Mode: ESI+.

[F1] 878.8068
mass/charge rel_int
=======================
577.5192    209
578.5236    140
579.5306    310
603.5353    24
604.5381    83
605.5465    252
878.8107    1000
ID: Tentative composition C55H106NO6+. What was isolated is the M+2 isotope of that ion. Eluted at 735 s.

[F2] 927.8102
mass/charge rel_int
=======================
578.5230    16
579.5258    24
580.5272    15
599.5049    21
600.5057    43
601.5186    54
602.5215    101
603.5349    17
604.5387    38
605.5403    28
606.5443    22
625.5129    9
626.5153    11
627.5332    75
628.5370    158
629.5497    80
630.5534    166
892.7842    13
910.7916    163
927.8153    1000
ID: Tentative composition C58H107N2O6+. Another ion of the same compound would help confirm this. Eluted at 625 s.

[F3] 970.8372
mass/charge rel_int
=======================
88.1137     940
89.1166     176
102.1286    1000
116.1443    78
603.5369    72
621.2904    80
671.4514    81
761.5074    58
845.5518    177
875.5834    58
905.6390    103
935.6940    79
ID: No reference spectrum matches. Formula: undetermined. Low-mass fragments fit 116.1443 C7H18N+, 102.1286 C6H16N+. Eluted at 618 s.

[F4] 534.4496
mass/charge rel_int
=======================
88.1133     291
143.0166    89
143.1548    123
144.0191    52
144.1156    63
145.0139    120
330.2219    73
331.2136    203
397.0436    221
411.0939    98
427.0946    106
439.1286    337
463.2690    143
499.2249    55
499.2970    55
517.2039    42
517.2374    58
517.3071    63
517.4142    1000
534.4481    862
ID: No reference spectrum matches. Formula: undetermined. Low-mass fragments fit 143.1548 C8H19N2+, 88.1133 C5H14N+. Eluted at 869 s.

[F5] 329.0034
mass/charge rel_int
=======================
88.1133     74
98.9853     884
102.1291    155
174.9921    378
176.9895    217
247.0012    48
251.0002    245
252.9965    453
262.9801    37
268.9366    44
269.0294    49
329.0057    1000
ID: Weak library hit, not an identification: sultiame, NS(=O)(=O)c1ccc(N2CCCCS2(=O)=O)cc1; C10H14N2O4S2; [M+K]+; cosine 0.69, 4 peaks. Formula: undetermined. Low-mass fragments fit 102.1291 C6H16N+, 88.1133 C5H14N+. Eluted at 683 s.

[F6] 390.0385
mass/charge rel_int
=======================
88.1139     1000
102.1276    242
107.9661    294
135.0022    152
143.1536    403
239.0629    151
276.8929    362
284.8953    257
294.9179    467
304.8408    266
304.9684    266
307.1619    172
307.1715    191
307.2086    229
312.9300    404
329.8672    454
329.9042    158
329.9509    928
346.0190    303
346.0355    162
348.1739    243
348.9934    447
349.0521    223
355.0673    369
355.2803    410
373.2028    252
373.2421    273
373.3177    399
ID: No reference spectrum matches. Formula: undetermined. Low-mass fragments fit 143.1536 C8H19N2+, 102.1276 C6H16N+. Eluted at 808 s.

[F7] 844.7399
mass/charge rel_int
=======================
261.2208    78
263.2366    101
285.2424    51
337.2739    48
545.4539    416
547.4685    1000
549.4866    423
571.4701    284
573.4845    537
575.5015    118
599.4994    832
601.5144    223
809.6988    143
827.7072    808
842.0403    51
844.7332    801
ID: The ion is C53H98NO6+. Eluted at 596 s.

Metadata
Run type: pooled QC
Method: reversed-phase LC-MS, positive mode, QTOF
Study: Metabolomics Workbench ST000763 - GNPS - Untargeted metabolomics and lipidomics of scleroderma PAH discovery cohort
